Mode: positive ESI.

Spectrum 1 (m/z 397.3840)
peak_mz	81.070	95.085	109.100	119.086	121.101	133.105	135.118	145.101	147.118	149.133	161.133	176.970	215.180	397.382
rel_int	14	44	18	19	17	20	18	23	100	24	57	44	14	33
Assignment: Tentative composition C29H49+. This scan alone may not settle the call. (p = 0.84). Retention 9.1 min.

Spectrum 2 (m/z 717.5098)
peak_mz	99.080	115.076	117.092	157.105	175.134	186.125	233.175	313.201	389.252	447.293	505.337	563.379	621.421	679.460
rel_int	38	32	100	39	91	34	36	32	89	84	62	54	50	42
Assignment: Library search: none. Candidate ion formulas, none certain: C46H69O6+, score 0.20. Retention 9.2 min.

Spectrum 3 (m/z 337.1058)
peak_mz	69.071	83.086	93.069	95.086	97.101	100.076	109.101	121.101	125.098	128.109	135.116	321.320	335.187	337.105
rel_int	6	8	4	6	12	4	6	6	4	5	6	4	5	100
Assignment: Tentative composition C18H18NaO5+. This scan alone may not settle the call. (p = 0.82). Retention 9.2 min.

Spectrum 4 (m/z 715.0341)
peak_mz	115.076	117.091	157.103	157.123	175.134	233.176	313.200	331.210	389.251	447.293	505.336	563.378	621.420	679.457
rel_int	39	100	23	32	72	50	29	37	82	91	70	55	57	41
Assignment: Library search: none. No confident formula. Retention 9.2 min.

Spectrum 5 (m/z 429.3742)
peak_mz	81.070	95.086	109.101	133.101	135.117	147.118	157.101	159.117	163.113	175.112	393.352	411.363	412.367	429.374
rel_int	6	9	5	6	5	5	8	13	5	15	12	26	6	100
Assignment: Tentatively CCC(CCC(C)C1CCC2C3C(=O)C=C4CC(O)CCC4(C)C3CCC12C)C(C)C or a related isomer (C29H48O2, [M+H]+). Class: Steroids and steroid derivatives. (p = 0.51). Retention 9.4 min.
Structure candidates for C29H48O2 [M+H]+, most likely first: CCC(CCC(C)C1CCC2C3C(=O)C=C4CC(O)CCC4(C)C3CCC12C)C(C)C (0.24); 6alpha-hydroxystigmast-4-en-3-one, CCC(CCC(C)C1CCC2C3CC(O)C4=CC(=O)CCC4(C)C3CCC12C)C(C)C (0.10); CCC(CCC(C)C1CCC2C3C(C=O)=C4CC(O)CCC4(C)C3CCC12C)C(C)C (0.05); other (0.61)

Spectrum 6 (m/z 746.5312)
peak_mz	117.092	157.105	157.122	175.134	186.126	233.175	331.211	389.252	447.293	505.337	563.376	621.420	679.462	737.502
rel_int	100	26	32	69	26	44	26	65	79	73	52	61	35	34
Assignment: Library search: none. Candidate ion formulas, none certain: C40H77NO9P+, score 0.26. Retention 9.4 min.

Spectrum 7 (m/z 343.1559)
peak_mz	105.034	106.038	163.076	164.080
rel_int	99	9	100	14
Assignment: Tentatively Di(propylene glycol) dibenzoate, CC(COCC(C)OC(=O)c1ccccc1)OC(=O)c1ccccc1 (C20H22O5, [M+H]+). Class: Benzene and substituted derivatives. (p = 0.61). Retention 8.3 min.
Structure candidates for C20H22O5 [M+H]+, most likely first: Di(propylene glycol) dibenzoate, CC(COCC(C)OC(=O)c1ccccc1)OC(=O)c1ccccc1 (0.61); 2-(2-benzoyloxypropoxy)propyl benzoate, CC(COC(=O)c1ccccc1)OCC(C)OC(=O)c1ccccc1 (0.11); 3-(3-benzoyloxypropoxy)propyl benzoate, O=C(OCCCOCCCOC(=O)c1ccccc1)c1ccccc1 (0.10); 2-(1-benzoyloxypropan-2-yloxy)propyl benzoate, CC(COC(=O)c1ccccc1)OC(C)COC(=O)c1ccccc1 (0.09); other (0.09)

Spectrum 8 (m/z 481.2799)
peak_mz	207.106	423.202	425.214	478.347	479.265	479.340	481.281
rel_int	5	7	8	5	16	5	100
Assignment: Tentative composition C32H37N2O2+. This scan alone may not settle the call. Retention 8.3 min.

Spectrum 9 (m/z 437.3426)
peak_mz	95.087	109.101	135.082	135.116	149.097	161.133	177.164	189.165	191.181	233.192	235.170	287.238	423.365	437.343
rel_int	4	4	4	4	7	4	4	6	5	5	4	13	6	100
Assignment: Ion formula C30H45O2+; adduct and structure open. Class: Prenol lipids. This scan alone may not settle the call. (p = 0.98). Retention 8.9 min.
Structure candidates for C30H44O2 [M+H]+, most likely first: CC1CCC2(C)CCC3(C)C(=CC(=O)C4C5(C)C=CC(=O)C(C)(C)C5CCC43C)C2C1C (in silico) (0.05); CC1(C)CCC2(C)CCC3(C)C(=CC(=O)C4C5(C)C=CC(=O)C(C)(C)C5CCC43C)C2C1 (in silico) (0.05); other (0.90)

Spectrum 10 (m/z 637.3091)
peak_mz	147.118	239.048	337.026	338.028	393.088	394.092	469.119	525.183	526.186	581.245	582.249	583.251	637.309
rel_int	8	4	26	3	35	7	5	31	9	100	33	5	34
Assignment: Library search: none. Candidate ion formulas, none certain: C29H49O15+, score 0.27. Losses from the precursor: C4H8 to 581.245. Retention 8.3 min.

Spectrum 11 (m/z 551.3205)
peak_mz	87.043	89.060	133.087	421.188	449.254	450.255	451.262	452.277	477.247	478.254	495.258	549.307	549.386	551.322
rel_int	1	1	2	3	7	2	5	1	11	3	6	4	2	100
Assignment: Tentative composition C28H48NaO9+. Another ion of the same compound would help confirm this. (p = 0.69). Retention 8.4 min.

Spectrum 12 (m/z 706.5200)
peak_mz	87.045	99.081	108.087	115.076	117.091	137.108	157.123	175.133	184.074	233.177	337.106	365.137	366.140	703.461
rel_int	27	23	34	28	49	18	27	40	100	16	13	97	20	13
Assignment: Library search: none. No confident formula. Low-mass fragments fit 137.108 C8H13N2+, 87.045 C4H7O2+. Retention 9.2 min.

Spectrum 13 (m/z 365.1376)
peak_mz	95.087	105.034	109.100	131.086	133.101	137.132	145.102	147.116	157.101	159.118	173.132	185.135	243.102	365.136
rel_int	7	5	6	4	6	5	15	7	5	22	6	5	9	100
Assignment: Tentative composition C22H21O5+. (p = 0.68). Retention 8.8 min.

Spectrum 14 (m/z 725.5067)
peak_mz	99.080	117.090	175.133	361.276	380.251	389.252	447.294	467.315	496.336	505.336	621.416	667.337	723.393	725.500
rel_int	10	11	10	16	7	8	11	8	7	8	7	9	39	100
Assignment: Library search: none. No confident formula. Retention 9.3 min.

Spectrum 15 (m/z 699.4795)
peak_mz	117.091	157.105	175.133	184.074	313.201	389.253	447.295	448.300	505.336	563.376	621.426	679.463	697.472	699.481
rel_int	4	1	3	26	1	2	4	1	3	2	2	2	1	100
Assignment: A weak lead: PC 30:4, C38H68NO8P, [M+H]+. What was isolated is the M+1 isotope of that ion. (p = 0.58). Retention 9.0 min.

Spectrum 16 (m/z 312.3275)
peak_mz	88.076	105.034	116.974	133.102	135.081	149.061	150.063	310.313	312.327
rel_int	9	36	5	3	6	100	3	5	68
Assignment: Ion formula C20H42NO+; adduct and structure open. This scan alone may not settle the call. Retention 8.9 min.

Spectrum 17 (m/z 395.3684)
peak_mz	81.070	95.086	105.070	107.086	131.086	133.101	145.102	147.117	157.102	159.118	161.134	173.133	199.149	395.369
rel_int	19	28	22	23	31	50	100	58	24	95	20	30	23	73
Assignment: Tentative composition C29H47+. Class: Steroids and steroid derivatives. (p = 0.88). Retention 9.2 min.
Structure candidates, most likely first: Ikshusterol, CCC(CCC(C)C1CCC2C3C(O)C=C4CC(O)CCC4(C)C3CCC12C)C(C)C as [M+H-2H2O]+ (0.19); Stigmast-4-ene-3,6-diol, CCC(CCC(C)C1CCC2C3CC(O)C4=CC(O)CCC4(C)C3CCC12C)C(C)C as [M+H-2H2O]+ (0.04); CCC(CCC(C)C1CCC2C3C=CC4=CC=CCC4(C)C3CCC12C)C(C)C as [M+H]+ (0.04); other (0.73)

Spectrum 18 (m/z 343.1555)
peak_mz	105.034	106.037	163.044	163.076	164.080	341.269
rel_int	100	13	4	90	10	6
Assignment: Tentatively Di(propylene glycol) dibenzoate, CC(COCC(C)OC(=O)c1ccccc1)OC(=O)c1ccccc1 (C20H22O5, [M+H]+). Class: Benzene and substituted derivatives. (p = 0.60). Retention 9.1 min.
Structure candidates for C20H22O5 [M+H]+, most likely first: Di(propylene glycol) dibenzoate, CC(COCC(C)OC(=O)c1ccccc1)OC(=O)c1ccccc1 (0.60); 2-(2-benzoyloxypropoxy)propyl benzoate, CC(COC(=O)c1ccccc1)OCC(C)OC(=O)c1ccccc1 (0.11); 3-(3-benzoyloxypropoxy)propyl benzoate, O=C(OCCCOCCCOC(=O)c1ccccc1)c1ccccc1 (0.10); 2-(1-benzoyloxypropan-2-yloxy)propyl benzoate, CC(COC(=O)c1ccccc1)OC(C)COC(=O)c1ccccc1 (0.09); other (0.10)

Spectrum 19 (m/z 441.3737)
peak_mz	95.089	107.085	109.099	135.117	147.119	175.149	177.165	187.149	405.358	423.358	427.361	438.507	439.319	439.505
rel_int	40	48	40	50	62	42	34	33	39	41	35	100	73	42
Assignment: Ion C30H49O2+, likely [M+H]+ of C30H48O2; structure open. (p = 0.77). Retention 8.3 min.

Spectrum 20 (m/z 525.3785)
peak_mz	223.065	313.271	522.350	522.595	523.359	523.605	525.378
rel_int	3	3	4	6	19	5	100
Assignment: Ion formula C28H54NaO7+; adduct and structure open. This scan alone may not settle the call. Retention 8.6 min.

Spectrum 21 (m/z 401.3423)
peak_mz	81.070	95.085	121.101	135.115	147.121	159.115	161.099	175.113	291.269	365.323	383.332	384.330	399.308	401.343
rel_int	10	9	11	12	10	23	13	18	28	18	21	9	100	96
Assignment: Ion C27H45O2+, likely [M+H]+ of C27H44O2; structure open. This scan alone may not settle the call. (p = 0.87). Retention 8.9 min.
Structure candidates for C27H44O2 [M+H]+, most likely first: 7-Oxocholesterol, CC(C)CCCC(C)C1CCC2C3C(=O)C=C4CC(O)CCC4(C)C3CCC12C (0.23); CC(C)CCCC(C)C1CCC2C3C(=O)C=C4CCCC(O)C4(C)C3CCC12C (0.07); CC(C)CCCC(C)C1CCC2C3C(C=O)=C4CC(O)CCC4(C)C3CCC12C (0.06); other (0.64)

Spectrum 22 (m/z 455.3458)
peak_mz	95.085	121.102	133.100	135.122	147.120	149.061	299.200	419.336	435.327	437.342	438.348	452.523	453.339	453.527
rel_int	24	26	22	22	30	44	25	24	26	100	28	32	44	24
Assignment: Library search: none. No confident formula. Retention 8.5 min.

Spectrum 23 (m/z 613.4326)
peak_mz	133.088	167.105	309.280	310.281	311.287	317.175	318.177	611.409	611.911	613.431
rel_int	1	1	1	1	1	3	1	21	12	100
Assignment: Tentative composition C32H62NaO9+. Another ion of the same compound would help confirm this. Retention 8.5 min.

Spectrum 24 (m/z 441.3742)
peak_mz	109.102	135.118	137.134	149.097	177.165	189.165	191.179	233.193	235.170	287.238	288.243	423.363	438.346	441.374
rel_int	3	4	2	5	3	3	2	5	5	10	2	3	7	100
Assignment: Ion C30H49O2+, likely [M+H]+ of C30H48O2; structure open. This scan alone may not settle the call. (p = 0.71). Retention 8.9 min.
Structure candidates for C30H48O2 [M+H]+, most likely first: 11-oxo-alpha-amyrin, CC1CCC2(C)CCC3(C)C(=CC(=O)C4C5(C)CCC(O)C(C)(C)C5CCC43C)C2C1C (0.12); 11-oxo-beta-amyrin, CC1(C)CCC2(C)CCC3(C)C(=CC(=O)C4C5(C)CCC(O)C(C)(C)C5CCC43C)C2C1 (0.10); other (0.78)

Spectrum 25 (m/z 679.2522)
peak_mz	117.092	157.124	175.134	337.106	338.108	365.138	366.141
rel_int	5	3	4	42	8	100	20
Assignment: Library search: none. Candidate ion formulas, none certain: C40H39O10+, score 0.30. Retention 9.0 min.

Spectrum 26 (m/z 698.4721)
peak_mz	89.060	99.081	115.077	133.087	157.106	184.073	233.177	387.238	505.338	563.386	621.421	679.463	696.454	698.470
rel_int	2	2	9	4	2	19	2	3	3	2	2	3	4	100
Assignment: A weak lead: PC 30:4, C38H68NO8P, [M+H]+. This scan alone may not settle the call. (p = 0.65). Retention 9.1 min.

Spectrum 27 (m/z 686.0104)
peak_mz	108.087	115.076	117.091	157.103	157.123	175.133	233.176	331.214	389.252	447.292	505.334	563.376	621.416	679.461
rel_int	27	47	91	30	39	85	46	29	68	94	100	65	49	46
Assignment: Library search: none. No confident formula. Retention 9.0 min.

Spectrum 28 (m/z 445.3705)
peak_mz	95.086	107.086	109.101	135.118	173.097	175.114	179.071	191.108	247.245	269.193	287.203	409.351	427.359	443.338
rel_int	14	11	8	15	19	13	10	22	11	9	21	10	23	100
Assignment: Ion C29H49O3+, likely [M+H]+ of C29H48O3; structure open. Class: Steroids and steroid derivatives. This scan alone may not settle the call. (p = 0.72). Retention 8.3 min.

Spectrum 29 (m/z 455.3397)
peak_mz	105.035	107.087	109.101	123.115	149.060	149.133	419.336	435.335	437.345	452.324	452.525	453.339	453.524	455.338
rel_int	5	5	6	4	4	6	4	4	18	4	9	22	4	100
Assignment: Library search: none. No confident formula. Losses from the precursor: HF to 435.335. Low-mass fragments fit 107.087 C8H11+. Retention 8.4 min.

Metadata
Source: Homo sapiens
Acquired on: maXis
Study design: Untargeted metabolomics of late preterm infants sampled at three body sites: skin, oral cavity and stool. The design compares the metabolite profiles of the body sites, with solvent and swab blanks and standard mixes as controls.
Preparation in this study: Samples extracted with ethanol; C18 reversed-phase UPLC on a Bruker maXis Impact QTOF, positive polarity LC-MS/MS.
Method: C18 RP-UPLC maXis Impact positive mode
Clinical group: healthy late preterm infant
Material: oral cavity swab
Tags: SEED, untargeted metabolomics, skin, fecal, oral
